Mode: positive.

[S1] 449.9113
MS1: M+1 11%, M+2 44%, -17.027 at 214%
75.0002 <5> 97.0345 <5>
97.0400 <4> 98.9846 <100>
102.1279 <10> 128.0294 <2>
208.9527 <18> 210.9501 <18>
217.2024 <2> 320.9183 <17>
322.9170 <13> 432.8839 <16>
Reads as inorganic or metal-containing ion. (p = 0.80). Elutes at 7.8 min. Collision energy 30.

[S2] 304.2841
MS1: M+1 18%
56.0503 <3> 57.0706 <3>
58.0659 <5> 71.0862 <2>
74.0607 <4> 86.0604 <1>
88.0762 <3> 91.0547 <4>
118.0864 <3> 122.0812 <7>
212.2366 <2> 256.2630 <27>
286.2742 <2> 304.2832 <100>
By mass alone: 122.0812 C4H12NO3+, 118.0864 C5H12NO2+, 91.0547 C7H7+, 88.0762 C4H10NO+, 86.0604 C4H8NO+, 74.0607 C3H8NO+, 71.0862 C5H11+. Formula: undetermined. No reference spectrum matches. Elutes at 7.8 min. Collision energy 30.

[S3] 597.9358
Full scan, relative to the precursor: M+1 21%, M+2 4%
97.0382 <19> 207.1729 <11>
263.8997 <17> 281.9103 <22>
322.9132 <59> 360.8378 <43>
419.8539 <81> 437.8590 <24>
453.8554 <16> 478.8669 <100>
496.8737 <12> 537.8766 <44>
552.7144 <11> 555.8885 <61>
Reads as inorganic or metal-containing ion. (p = 0.80). Elutes at 7.9 min. Collision energy 30.

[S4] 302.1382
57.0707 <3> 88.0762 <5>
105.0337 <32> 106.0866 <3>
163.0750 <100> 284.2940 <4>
Likely CC(COC(=O)c1ccccc1)OC(=O)c1ccccc1 (C17H16O4, [M+NH4]+). Class: Benzene and substituted derivatives. (p = 0.79) The spectrum may be mixed. Elutes at 7.9 min. Collision energy 30.
Possible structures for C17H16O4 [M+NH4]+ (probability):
CC(COC(=O)c1ccccc1)OC(=O)c1ccccc1, p=0.79
not listed, p=0.21
Peak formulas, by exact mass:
105.0337 C7H5O+ benzoyl
163.0750 C10H11O2+

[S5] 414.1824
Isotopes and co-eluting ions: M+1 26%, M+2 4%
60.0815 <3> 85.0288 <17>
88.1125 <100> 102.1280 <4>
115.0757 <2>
Ranked ion formulas (unconfirmed): C23H29NO4P+ 0.54. The first would be C23H28NO4P as [M+H]+. If C23H29NO4P+: fragment formulas: 102.1280 C6H16N+, 88.1125 C5H14N+. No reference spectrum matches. Elutes at 7.9 min. Collision energy 30.

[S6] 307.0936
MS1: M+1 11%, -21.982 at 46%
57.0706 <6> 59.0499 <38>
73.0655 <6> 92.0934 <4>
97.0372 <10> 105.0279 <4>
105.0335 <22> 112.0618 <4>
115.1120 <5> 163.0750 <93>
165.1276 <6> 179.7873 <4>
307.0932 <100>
Likely CC(COC(=O)c1ccccc1)OC(=O)c1ccccc1 (C17H16O4, [M+Na]+). Class: Benzene and substituted derivatives. This ion alone may not settle the call. (p = 0.74). Elutes at 7.9 min. Collision energy 30.
Peak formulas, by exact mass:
57.0706 C4H9+
59.0499 C3H7O+
73.0655 C4H9O+
105.0335 C7H5O+ benzoyl
163.0750 C10H11O2+
307.0932 C17H16NaO4+ (precursor)

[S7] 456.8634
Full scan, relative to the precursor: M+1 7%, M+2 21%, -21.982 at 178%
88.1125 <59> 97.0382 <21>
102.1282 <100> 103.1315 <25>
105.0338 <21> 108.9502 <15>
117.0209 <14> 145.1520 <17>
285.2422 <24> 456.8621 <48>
By mass alone: 102.1282 C6H16N+, 88.1125 C5H14N+. Formula: undetermined. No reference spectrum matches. Elutes at 8.0 min. Collision energy 30.

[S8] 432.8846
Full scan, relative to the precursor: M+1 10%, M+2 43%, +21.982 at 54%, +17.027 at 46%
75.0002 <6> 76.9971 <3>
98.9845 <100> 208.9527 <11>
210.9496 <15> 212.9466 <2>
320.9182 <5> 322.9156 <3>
Reads as inorganic or metal-containing ion. (p = 0.80). Elutes at 8.0 min. Collision energy 30.

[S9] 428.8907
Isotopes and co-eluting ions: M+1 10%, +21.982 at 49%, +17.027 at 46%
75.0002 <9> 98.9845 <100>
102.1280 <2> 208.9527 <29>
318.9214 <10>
Likely Tris(1,3-dichloro-2-propyl) phosphate, O=P(OC(CCl)CCl)(OC(CCl)CCl)OC(CCl)CCl (C9H15Cl6O4P, [M+H]+). Class: Organic phosphoric acids and derivatives. (p = 0.79). Elutes at 8.0 min. Collision energy 30.
Possible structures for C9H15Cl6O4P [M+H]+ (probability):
Tris(1,3-dichloro-2-propyl) phosphate, O=P(OC(CCl)CCl)(OC(CCl)CCl)OC(CCl)CCl, p=0.79
not listed, p=0.21

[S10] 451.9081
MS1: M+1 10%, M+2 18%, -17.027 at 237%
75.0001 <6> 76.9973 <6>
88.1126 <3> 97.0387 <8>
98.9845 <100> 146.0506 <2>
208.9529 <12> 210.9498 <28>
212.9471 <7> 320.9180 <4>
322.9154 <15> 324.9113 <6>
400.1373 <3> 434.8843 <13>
Reads as inorganic or metal-containing ion. (p = 0.80). Elutes at 8.0 min. Collision energy 30.

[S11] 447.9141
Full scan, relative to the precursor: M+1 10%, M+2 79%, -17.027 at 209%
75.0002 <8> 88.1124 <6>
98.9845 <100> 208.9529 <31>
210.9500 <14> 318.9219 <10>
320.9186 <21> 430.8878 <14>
Ion formula probably C9H19Cl6NO4P+. Class: Organic phosphoric acids and derivatives. The selected precursor is its M+2 isotope peak. (p = 0.83). Elutes at 8.0 min. Collision energy 30.

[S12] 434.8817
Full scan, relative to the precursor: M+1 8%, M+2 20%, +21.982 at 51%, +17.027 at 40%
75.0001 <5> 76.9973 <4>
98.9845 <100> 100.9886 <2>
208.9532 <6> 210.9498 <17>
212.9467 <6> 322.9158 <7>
Reads as inorganic or metal-containing ion. (p = 0.80). Elutes at 8.0 min. Collision energy 30.

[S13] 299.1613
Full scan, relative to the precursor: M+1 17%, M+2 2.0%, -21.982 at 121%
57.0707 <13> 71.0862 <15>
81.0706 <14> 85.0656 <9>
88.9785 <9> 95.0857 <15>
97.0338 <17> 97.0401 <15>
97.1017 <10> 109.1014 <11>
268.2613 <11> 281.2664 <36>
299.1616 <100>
Composition C17H24NaO3+; not identified further. This ion alone may not settle the call. (p = 0.94). Elutes at 8.0 min. Collision energy 30.
Peak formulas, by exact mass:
57.0707 C4H9+
71.0862 C5H11+
81.0706 C6H9+
85.0656 C5H9O+
95.0857 C7H11+
97.1017 C7H13+
109.1014 C8H13+
299.1616 C17H24NaO3+ (precursor)

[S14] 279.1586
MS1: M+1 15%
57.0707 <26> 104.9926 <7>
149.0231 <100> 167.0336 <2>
Tentatively Dibutyl phthalate, CCCCOC(=O)c1ccccc1C(=O)OCCCC or a related isomer (C16H22O4, [M+H]+). (p = 0.52). Elutes at 8.0 min. Collision energy 30.
Possible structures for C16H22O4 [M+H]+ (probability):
Dibutyl phthalate, CCCCOC(=O)c1ccccc1C(=O)OCCCC, p=0.52
Diisobutyl phthalate, CC(C)COC(=O)c1ccccc1C(=O)OCC(C)C, p=0.15
not listed, p=0.33
Peak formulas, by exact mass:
57.0707 C4H9+
149.0231 C8H5O3+

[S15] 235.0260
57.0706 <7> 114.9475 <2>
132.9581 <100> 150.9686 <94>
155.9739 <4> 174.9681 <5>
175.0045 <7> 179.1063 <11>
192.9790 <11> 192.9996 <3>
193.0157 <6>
Reads as inorganic or metal-containing ion. (p = 0.80) The spectrum may be mixed. Elutes at 8.1 min. Collision energy 30.

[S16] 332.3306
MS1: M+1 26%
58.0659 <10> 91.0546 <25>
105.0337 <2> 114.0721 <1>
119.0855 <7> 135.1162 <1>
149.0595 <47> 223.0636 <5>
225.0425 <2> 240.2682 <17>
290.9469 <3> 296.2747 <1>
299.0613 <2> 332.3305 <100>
[M]+ of C23H42N: Benzyl-dimethyl-tetradecylammonium, CCCCCCCCCCCCCC[N+](C)(C)Cc1ccccc1, or an isomer much like it. Class: Benzene and substituted derivatives. (p = 0.91). Elutes at 8.1 min. Collision energy 30.
Possible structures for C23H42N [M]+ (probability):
Benzyl-dimethyl-tetradecylammonium, CCCCCCCCCCCCCC[N+](C)(C)Cc1ccccc1, p=0.91
not listed, p=0.09
Peak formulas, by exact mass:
58.0659 C3H8N+
91.0546 C7H7+
119.0855 C9H11+
240.2682 C16H34N+ loss of C7H8
332.3305 C23H42N+ (precursor)

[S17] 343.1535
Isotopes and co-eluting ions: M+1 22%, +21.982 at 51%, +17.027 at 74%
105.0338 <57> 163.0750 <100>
Tentatively Di(propylene glycol) dibenzoate, CC(COCC(C)OC(=O)c1ccccc1)OC(=O)c1ccccc1 or a related isomer (C20H22O5, [M+H]+). (p = 0.68). Elutes at 8.1 min. Collision energy 30.
Possible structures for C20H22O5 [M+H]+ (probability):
Di(propylene glycol) dibenzoate, CC(COCC(C)OC(=O)c1ccccc1)OC(=O)c1ccccc1, p=0.27
3-(3-benzoyloxypropoxy)propyl benzoate, O=C(OCCCOCCCOC(=O)c1ccccc1)c1ccccc1, p=0.17
2-(2-benzoyloxypropoxy)propyl benzoate, CC(COC(=O)c1ccccc1)OCC(C)OC(=O)c1ccccc1, p=0.07
2-(1-benzoyloxypropan-2-yloxy)propyl benzoate, CC(COC(=O)c1ccccc1)OC(C)COC(=O)c1ccccc1, p=0.05
not listed, p=0.44
Peak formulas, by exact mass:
105.0338 C7H5O+
163.0750 C10H11O2+

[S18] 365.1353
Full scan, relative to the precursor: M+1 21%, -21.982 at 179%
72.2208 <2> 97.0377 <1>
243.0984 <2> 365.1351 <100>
Composition C20H22NaO5+; not identified further. This ion alone may not settle the call. Elutes at 8.1 min. Collision energy 30.

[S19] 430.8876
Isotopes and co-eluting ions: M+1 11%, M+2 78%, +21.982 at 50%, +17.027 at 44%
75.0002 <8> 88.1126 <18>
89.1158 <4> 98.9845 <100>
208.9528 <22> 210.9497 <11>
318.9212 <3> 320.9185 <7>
Likely Tris(1,3-dichloro-2-propyl) phosphate, O=P(OC(CCl)CCl)(OC(CCl)CCl)OC(CCl)CCl (C9H15Cl6O4P, [M+H]+). Class: Organic phosphoric acids and derivatives. The selected precursor is its M+2 isotope peak. (p = 0.74). Elutes at 8.1 min. Collision energy 30.

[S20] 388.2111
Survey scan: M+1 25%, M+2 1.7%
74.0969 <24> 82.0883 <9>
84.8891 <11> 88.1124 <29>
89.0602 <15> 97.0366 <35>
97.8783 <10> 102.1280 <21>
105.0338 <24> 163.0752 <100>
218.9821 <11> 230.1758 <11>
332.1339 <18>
By mass alone: 102.1280 C6H16N+, 89.0602 C4H9O2+, 88.1124 C5H14N+, 74.0969 C4H12N+. Commonly read as 89.0602 (polyethylene glycol unit), though other structures fit. Formula: undetermined. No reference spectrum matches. Elutes at 8.2 min. Collision energy 30.

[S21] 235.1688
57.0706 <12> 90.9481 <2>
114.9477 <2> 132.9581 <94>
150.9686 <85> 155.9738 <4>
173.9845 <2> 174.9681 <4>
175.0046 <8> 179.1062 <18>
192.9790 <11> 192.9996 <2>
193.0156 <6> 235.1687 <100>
Ion formula probably C15H23O2+. May be an in-source fragment. Much of the strong signal is not assigned to this ion. The spectrum may be mixed. Elutes at 8.2 min. Collision energy 30.

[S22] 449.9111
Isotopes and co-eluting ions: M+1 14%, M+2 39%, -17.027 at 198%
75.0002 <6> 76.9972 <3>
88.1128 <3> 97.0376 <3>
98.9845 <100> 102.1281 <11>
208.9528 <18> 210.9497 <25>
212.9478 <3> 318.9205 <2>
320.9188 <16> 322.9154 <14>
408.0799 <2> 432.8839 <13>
Reads as inorganic or metal-containing ion. (p = 0.80). Elutes at 8.2 min. Collision energy 30.

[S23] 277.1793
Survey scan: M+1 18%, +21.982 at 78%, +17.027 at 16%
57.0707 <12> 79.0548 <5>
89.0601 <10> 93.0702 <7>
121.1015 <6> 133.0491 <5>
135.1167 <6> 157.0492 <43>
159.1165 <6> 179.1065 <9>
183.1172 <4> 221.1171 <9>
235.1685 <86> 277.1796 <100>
Composition C17H25O3+; not identified further. A better scan would help confirm this. Elutes at 8.2 min. Collision energy 30.

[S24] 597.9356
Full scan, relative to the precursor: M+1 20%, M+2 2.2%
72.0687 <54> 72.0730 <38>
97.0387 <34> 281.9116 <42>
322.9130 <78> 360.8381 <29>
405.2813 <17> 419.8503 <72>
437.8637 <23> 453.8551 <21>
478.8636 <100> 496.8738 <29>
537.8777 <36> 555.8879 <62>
Reads as inorganic or metal-containing ion. (p = 0.80). Elutes at 8.2 min. Collision energy 30.

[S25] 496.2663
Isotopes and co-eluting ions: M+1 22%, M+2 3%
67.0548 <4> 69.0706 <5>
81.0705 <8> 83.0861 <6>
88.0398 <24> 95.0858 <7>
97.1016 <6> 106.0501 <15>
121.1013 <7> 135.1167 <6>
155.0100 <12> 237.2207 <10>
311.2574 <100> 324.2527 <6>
Composition C22H43NO9P+; not identified further. Elutes at 8.3 min. Collision energy 30.

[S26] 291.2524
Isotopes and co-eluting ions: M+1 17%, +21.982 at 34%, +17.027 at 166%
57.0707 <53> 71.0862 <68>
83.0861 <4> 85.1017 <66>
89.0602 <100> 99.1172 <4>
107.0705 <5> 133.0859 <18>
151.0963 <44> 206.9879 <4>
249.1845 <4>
Tentatively 2-[2-(2-decoxyethoxy)ethoxy]ethanol, CCCCCCCCCCOCCOCCOCCO or a related isomer (C16H34O4, [M+H]+). Class: Organooxygen compounds. (p = 0.54). Elutes at 8.4 min. Collision energy 30.
Possible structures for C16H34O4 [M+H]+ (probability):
2-[2-(2-decoxyethoxy)ethoxy]ethanol, CCCCCCCCCCOCCOCCOCCO, p=0.54
2-[2-(2-decan-2-yloxyethoxy)ethoxy]ethanol, CCCCCCCCC(C)OCCOCCOCCO, p=0.04
not listed, p=0.42
Peak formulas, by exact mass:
57.0707 C4H9+
71.0862 C5H11+
85.1017 C6H13+
99.1172 C7H15+
107.0705 C4H11O3+
151.0963 C6H15O4+

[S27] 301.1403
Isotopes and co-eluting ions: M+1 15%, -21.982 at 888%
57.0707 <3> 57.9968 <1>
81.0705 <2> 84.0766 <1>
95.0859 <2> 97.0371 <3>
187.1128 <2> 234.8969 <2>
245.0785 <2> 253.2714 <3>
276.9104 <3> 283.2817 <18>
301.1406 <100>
Composition C16H22NaO4+; not identified further. This ion alone may not settle the call. Elutes at 8.4 min. Collision energy 30.

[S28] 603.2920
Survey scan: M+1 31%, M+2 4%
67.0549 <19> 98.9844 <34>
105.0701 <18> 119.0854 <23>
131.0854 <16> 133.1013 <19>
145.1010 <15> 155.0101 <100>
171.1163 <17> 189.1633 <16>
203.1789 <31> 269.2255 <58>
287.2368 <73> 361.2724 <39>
Ion formula probably C29H48O11P+. (p = 0.69). Elutes at 8.4 min. Collision energy 30.
Peak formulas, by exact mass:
67.0549 C5H7+
98.9844 H4O4P+
105.0701 C8H9+
119.0854 C9H11+
131.0854 C10H11+
133.1013 C10H13+
145.1010 C11H13+
155.0101 C3H8O5P+
189.1633 C14H21+
287.2368 C20H31O+

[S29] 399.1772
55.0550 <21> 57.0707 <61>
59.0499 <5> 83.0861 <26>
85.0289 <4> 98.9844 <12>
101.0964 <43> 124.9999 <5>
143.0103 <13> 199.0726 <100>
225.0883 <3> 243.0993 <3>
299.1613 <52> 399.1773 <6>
Ion formula probably C18H32KO7+. This ion alone may not settle the call. (p = 0.87) The spectrum may be mixed. Elutes at 8.4 min. Collision energy 30.
Peak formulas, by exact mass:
55.0550 C4H7+
57.0707 C4H9+
59.0499 C3H7O+
83.0861 C6H11+
98.9844 C2H4KO2+
101.0964 C6H13O+
124.9999 C4H6KO2+
143.0103 C4H8KO3+
399.1773 C18H32KO7+ (precursor)

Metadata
Organism or sample type: Mus musculus
Acquired on: Thermo Q Exactive Plus Orbitrap
Study design: Mouse N2A cells lacking Piezo1 were transfected with an empty tdTomato vector (mock), TMEM120A or TMEM120B. Lipid profiles were compared to test whether TMEM120A changes cellular lipid content, which could explain its inhibition of PIEZO2 channels.
Run details: time: 48 hours after transfection; method: positive ionization, reversed phase lipidomics; material: Neuro2A cells; strain: N2A Piezo1 knockout cell line; chromatography: Reversed phase; Agilent InfinityLab Poroshell 120 EC-C18 (100 x 3mm,2.7um)
Dataset: Analysis of lipid profiles of N2A-Pz1-KO cells expressing tdTOMATO-vector (mock), TMEM120A, or TMEM120B
